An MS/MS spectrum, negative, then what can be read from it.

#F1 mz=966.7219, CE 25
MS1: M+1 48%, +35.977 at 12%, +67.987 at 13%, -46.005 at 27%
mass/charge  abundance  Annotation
112.9850  0.217
259.2438  0.127  C19H31-
302.8566  0.126
303.2347  1.000  C20H31O2-
345.8385  0.114
381.1096  0.118
395.3893  0.322
Call: The ion is C55H101NO10P-. This scan alone may not settle the call. Estimated probability 0.94. RT 14.9 min.

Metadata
Organism: Homo sapiens
Instrument: ABI Sciex 6600 TripleTOF
Sample: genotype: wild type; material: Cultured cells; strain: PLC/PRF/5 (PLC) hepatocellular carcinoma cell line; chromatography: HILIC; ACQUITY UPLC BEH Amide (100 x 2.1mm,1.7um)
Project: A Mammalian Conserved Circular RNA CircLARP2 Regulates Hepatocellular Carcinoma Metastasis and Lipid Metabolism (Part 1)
